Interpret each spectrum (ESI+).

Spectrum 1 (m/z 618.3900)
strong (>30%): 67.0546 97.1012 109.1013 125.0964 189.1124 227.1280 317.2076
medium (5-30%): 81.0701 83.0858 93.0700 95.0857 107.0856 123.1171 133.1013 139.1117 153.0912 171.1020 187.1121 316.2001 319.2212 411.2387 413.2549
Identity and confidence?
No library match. No formula scored well. By mass alone: 133.1013 C10H13+, 123.1171 C9H15+, 109.1013 C8H13+, 107.0856 C8H11+, 97.1012 C7H13+, 95.0857 C7H11+, 93.0700 C7H9+, 83.0858 C6H11+, 81.0701 C6H9+, 67.0546 C5H7+. RT 5.0 min.

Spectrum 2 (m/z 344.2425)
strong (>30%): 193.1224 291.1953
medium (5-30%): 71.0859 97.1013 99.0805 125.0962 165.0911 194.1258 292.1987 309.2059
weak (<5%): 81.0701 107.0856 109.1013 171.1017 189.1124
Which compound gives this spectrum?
The ion is C18H34NO5+. This scan alone may not settle the call. Some main peaks are unassigned, so the spectrum may be mixed. RT 5.0 min.

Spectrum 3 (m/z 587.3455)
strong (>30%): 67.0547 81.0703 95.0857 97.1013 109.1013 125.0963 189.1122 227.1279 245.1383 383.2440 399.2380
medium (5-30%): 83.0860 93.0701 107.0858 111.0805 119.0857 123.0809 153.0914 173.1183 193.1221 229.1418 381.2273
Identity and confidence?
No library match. No formula scored well. By mass alone: 173.1183 C9H17O3+, 123.0809 C8H11O+, 119.0857 C9H11+, 109.1013 C8H13+, 107.0858 C8H11+, 97.1013 C7H13+, 95.0857 C7H11+, 93.0701 C7H9+, 83.0860 C6H11+, 81.0703 C6H9+, 67.0547 C5H7+. RT 5.1 min.

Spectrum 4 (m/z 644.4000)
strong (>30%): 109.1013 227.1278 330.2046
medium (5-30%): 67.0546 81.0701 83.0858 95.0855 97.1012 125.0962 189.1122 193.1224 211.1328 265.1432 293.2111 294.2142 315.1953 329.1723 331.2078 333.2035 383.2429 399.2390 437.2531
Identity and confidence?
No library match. No formula scored well. By mass alone: 109.1013 C8H13+, 97.1012 C7H13+, 95.0855 C7H11+, 83.0858 C6H11+, 81.0701 C6H9+, 67.0546 C5H7+. RT 5.1 min.

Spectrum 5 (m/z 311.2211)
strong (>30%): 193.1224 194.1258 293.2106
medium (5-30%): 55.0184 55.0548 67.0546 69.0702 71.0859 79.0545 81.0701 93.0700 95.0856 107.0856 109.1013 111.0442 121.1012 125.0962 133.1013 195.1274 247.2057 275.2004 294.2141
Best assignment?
The ion is C18H31O4+. (p = 1.00). RT 5.1 min.
Peak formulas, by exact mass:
- 293.2106 C18H29O3+ (H2O lost)
- 275.2004 C18H27O2+ (2 H2O lost)
- 247.2057 C17H27O+ (CH2O2 + H2O lost)
- 193.1224 C12H17O2+
- 133.1013 C10H13+
- 125.0962 C8H13O+
- 121.1012 C9H13+
- 111.0442 C6H7O2+
- 109.1013 C8H13+
- 107.0856 C8H11+
- 95.0856 C7H11+
- 93.0700 C7H9+
- 81.0701 C6H9+
- 79.0545 C6H7+
- 71.0859 C5H11+
- 69.0702 C5H9+
- 67.0546 C5H7+
- 55.0548 C4H7+
- 55.0184 C3H3O+

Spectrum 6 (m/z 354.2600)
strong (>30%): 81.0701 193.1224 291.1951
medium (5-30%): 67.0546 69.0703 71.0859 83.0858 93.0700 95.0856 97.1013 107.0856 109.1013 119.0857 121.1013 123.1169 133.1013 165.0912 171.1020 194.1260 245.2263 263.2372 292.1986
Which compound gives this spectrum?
Tentative composition C18H37NNaO4+. Another ion of the same compound would help confirm this. (p = 0.53). RT 5.1 min.
Peak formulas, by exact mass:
- 263.2372 C18H31O+ (H6NNaO3 lost)
- 193.1224 C12H17O2+
- 171.1020 C9H15O3+
- 165.0912 C10H13O2+
- 133.1013 C10H13+
- 123.1169 C9H15+
- 121.1013 C9H13+
- 119.0857 C9H11+
- 109.1013 C8H13+
- 107.0856 C8H11+
- 97.1013 C7H13+
- 95.0856 C7H11+
- 93.0700 C7H9+
- 83.0858 C6H11+
- 81.0701 C6H9+
- 71.0859 C5H11+
- 69.0703 C5H9+
- 67.0546 C5H7+

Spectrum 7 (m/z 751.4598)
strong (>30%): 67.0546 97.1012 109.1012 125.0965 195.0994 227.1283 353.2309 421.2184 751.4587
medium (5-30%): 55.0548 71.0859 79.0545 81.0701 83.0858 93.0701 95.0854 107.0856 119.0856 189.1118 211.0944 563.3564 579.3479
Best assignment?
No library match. Ranked ion formulas (unconfirmed): C39H68NaO12+ 0.13. By mass alone: 125.0965 C8H13O+, 119.0856 C9H11+, 109.1012 C8H13+, 107.0856 C8H11+, 97.1012 C7H13+, 95.0854 C7H11+, 93.0701 C7H9+, 83.0858 C6H11+, 81.0701 C6H9+, 79.0545 C6H7+, 71.0859 C5H11+, 67.0546 C5H7+, 55.0548 C4H7+. RT 5.2 min.

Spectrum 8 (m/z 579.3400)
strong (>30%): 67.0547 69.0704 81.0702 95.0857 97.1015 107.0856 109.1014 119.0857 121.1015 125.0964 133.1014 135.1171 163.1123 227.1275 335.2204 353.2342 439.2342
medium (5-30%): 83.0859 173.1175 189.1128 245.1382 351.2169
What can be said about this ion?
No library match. No formula scored well. By mass alone: 163.1123 C11H15O+, 135.1171 C10H15+, 133.1014 C10H13+, 121.1015 C9H13+, 119.0857 C9H11+, 109.1014 C8H13+, 107.0856 C8H11+, 97.1015 C7H13+, 95.0857 C7H11+, 83.0859 C6H11+, 81.0702 C6H9+, 69.0704 C5H9+, 67.0547 C5H7+. RT 5.2 min.

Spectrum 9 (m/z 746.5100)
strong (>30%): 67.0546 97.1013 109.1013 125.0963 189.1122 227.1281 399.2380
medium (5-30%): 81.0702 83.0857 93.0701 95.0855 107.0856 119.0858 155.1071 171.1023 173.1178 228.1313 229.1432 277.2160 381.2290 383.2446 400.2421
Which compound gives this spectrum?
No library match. Ranked ion formulas (unconfirmed): C43H73NO7P+ 0.26. By mass alone: 173.1178 C9H17O3+, 171.1023 C9H15O3+, 155.1071 C9H15O2+, 119.0858 C9H11+, 109.1013 C8H13+, 107.0856 C8H11+, 97.1013 C7H13+, 95.0855 C7H11+, 93.0701 C7H9+, 83.0857 C6H11+, 81.0702 C6H9+, 67.0546 C5H7+. RT 5.2 min.

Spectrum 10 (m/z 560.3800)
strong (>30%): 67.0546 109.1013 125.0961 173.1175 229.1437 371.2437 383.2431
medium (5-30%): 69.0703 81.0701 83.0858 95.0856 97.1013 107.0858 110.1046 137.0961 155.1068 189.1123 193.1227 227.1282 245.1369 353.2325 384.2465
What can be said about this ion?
Tentative composition C29H54NO9+. RT 5.2 min.
Peak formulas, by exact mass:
- 383.2431 C21H35O6+
- 371.2437 C20H35O6+
- 353.2325 C20H33O5+
- 229.1437 C12H21O4+
- 227.1282 C12H19O4+
- 193.1227 C12H17O2+
- 189.1123 C9H17O4+
- 173.1175 C9H17O3+
- 155.1068 C9H15O2+
- 137.0961 C9H13O+
- 125.0961 C8H13O+
- 109.1013 C8H13+
- 107.0858 C8H11+
- 97.1013 C7H13+
- 95.0856 C7H11+
- 83.0858 C6H11+
- 81.0701 C6H9+
- 69.0703 C5H9+
- 67.0546 C5H7+

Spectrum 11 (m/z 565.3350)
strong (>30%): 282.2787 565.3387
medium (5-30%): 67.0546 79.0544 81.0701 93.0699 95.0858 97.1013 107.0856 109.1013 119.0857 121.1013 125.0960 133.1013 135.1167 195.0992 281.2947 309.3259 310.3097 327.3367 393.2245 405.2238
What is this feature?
Tentative composition C29H50NaO9+. Another ion of the same compound would help confirm this. (p = 0.71). RT 5.2 min.
Peak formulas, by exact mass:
- 565.3387 C29H50NaO9+ precursor
- 405.2238 C21H34NaO6+
- 393.2245 C20H34NaO6+
- 195.0992 C9H16NaO3+
- 135.1167 C10H15+
- 133.1013 C10H13+
- 125.0960 C8H13O+
- 121.1013 C9H13+
- 119.0857 C9H11+
- 109.1013 C8H13+
- 107.0856 C8H11+
- 97.1013 C7H13+
- 95.0858 C7H11+
- 93.0699 C7H9+
- 81.0701 C6H9+
- 79.0544 C6H7+
- 67.0546 C5H7+

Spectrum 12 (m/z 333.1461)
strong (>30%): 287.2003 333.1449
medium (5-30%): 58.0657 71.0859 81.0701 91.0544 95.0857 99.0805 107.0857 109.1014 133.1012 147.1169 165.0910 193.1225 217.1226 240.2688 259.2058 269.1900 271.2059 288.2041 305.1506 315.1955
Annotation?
The ion is C20H22NaO3+. Another ion of the same compound would help confirm this. (p = 0.95). RT 5.2 min.
Peak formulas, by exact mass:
- 333.1449 C20H22NaO3+ precursor
- 305.1506 C19H22NaO2+ (CO lost)
- 217.1226 C14H17O2+
- 193.1225 C12H17O2+
- 165.0910 C10H13O2+
- 147.1169 C11H15+
- 133.1012 C10H13+
- 109.1014 C8H13+
- 107.0857 C8H11+
- 99.0805 C6H11O+
- 95.0857 C7H11+
- 91.0544 C7H7+
- 81.0701 C6H9+
- 71.0859 C5H11+

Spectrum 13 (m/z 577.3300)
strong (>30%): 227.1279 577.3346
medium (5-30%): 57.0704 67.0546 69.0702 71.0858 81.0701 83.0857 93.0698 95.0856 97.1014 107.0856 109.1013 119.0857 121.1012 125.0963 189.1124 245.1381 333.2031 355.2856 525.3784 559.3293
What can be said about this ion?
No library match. No formula scored well. By mass alone: 121.1012 C9H13+, 119.0857 C9H11+, 109.1013 C8H13+, 107.0856 C8H11+, 97.1014 C7H13+, 95.0856 C7H11+, 93.0698 C7H9+, 83.0857 C6H11+, 81.0701 C6H9+, 71.0858 C5H11+, 69.0702 C5H9+, 67.0546 C5H7+, 57.0704 C4H9+. RT 5.2 min.

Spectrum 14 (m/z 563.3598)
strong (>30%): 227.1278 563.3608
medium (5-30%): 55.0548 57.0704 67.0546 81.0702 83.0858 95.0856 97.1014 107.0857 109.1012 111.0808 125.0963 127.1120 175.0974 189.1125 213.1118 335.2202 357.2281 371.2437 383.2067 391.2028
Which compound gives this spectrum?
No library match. Ranked ion formulas (unconfirmed): C32H51O8+ 0.30. By mass alone: 111.0808 C7H11O+, 109.1012 C8H13+, 107.0857 C8H11+, 97.1014 C7H13+, 95.0856 C7H11+, 83.0858 C6H11+, 81.0702 C6H9+, 67.0546 C5H7+, 57.0704 C4H9+, 55.0548 C4H7+. RT 5.2 min.

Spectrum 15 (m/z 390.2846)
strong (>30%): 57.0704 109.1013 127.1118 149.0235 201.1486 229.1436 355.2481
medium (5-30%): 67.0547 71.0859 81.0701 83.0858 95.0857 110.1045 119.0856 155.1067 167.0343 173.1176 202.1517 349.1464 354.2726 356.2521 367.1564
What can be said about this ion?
Tentative composition C20H40NO6+. RT 5.2 min.
Peak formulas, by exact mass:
- 355.2481 C20H35O5+ (H2O + NH3 lost)
- 229.1436 C12H21O4+
- 201.1486 C11H21O3+
- 173.1176 C9H17O3+
- 167.0343 C8H7O4+
- 155.1067 C9H15O2+
- 149.0235 C8H5O3+
- 127.1118 C8H15O+
- 119.0856 C9H11+
- 109.1013 C8H13+
- 95.0857 C7H11+
- 83.0858 C6H11+
- 81.0701 C6H9+
- 71.0859 C5H11+
- 67.0547 C5H7+
- 57.0704 C4H9+

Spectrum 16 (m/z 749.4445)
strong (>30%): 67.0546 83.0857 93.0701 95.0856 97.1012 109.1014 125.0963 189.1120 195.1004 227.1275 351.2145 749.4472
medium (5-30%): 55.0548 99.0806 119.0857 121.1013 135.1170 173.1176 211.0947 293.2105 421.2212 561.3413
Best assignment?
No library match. Ranked ion formulas (unconfirmed): C39H66NaO12+ 0.13. By mass alone: 135.1170 C10H15+, 121.1013 C9H13+, 119.0857 C9H11+, 109.1014 C8H13+, 97.1012 C7H13+, 95.0856 C7H11+, 93.0701 C7H9+, 83.0857 C6H11+, 67.0546 C5H7+, 55.0548 C4H7+. RT 5.2 min.

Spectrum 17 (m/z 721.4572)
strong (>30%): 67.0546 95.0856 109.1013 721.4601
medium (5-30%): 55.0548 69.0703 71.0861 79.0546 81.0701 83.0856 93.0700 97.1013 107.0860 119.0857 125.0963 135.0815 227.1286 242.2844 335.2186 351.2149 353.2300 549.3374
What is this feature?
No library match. No formula scored well. By mass alone: 135.0815 C9H11O+, 119.0857 C9H11+, 109.1013 C8H13+, 107.0860 C8H11+, 97.1013 C7H13+, 95.0856 C7H11+, 93.0700 C7H9+, 83.0856 C6H11+, 81.0701 C6H9+, 79.0546 C6H7+, 71.0861 C5H11+, 69.0703 C5H9+, 67.0546 C5H7+, 55.0548 C4H7+. RT 5.3 min.

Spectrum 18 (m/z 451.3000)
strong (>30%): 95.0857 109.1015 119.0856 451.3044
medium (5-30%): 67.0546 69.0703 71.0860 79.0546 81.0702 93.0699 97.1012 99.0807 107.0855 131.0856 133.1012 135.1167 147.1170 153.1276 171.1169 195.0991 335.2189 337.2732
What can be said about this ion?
Tentative composition C24H44NaO6+. (p = 0.50). RT 5.3 min.
Peak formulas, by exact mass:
- 451.3044 C24H44NaO6+ precursor
- 335.2189 C18H32NaO4+
- 195.0991 C9H16NaO3+
- 171.1169 C13H15+
- 153.1276 C10H17O+
- 147.1170 C11H15+
- 135.1167 C10H15+
- 133.1012 C10H13+
- 131.0856 C10H11+
- 119.0856 C9H11+
- 109.1015 C8H13+
- 107.0855 C8H11+
- 99.0807 C6H11O+
- 97.1012 C7H13+
- 95.0857 C7H11+
- 93.0699 C7H9+
- 81.0702 C6H9+
- 79.0546 C6H7+
- 71.0860 C5H11+
- 69.0703 C5H9+
- 67.0546 C5H7+

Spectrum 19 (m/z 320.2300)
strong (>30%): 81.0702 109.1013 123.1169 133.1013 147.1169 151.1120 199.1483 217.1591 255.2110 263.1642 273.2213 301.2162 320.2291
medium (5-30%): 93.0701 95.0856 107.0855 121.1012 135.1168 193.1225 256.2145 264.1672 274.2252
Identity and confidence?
Ion C20H31O3+, likely [M+H]+ of C20H30O3; structure open. What was isolated is the M+1 isotope of that ion. (p = 0.72). RT 5.3 min.

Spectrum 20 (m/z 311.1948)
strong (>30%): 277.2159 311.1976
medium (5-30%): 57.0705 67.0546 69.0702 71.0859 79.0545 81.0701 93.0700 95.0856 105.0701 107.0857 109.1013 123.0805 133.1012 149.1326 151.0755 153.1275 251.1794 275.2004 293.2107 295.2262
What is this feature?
Tentative composition C16H27N2O4+. The call may need more than this one scan. (p = 0.57). RT 5.3 min.
Peak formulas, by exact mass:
- 311.1976 C16H27N2O4+ precursor
- 153.1275 C10H17O+
- 151.0755 C9H11O2+
- 149.1326 C11H17+
- 133.1012 C10H13+
- 123.0805 C8H11O+
- 109.1013 C8H13+
- 107.0857 C8H11+
- 105.0701 C8H9+
- 95.0856 C7H11+
- 93.0700 C7H9+
- 81.0701 C6H9+
- 79.0545 C6H7+
- 71.0859 C5H11+
- 69.0702 C5H9+
- 67.0546 C5H7+
- 57.0705 C4H9+

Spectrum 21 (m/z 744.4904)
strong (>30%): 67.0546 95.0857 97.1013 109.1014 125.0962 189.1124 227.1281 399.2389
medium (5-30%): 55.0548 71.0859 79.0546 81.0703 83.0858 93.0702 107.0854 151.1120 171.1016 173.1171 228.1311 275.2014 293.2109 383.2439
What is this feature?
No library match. Ranked ion formulas (unconfirmed): C39H70NO12+ 0.21. By mass alone: 109.1014 C8H13+, 107.0854 C8H11+, 97.1013 C7H13+, 95.0857 C7H11+, 93.0702 C7H9+, 83.0858 C6H11+, 81.0703 C6H9+, 79.0546 C6H7+, 71.0859 C5H11+, 67.0546 C5H7+, 55.0548 C4H7+. RT 5.3 min.

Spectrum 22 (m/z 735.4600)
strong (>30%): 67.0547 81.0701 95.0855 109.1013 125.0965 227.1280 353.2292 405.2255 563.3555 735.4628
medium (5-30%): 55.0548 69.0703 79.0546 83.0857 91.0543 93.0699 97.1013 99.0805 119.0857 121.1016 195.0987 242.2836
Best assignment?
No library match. No formula scored well. By mass alone: 125.0965 C8H13O+, 121.1016 C9H13+, 119.0857 C9H11+, 109.1013 C8H13+, 97.1013 C7H13+, 95.0855 C7H11+, 93.0699 C7H9+, 91.0543 C7H7+, 83.0857 C6H11+, 81.0701 C6H9+, 79.0546 C6H7+, 69.0703 C5H9+, 67.0547 C5H7+, 55.0548 C4H7+. RT 5.3 min.

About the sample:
MS platform: Q Exactive
Sample metadata: material: bedding; run type: medium control
Data set: ONR RatStudy
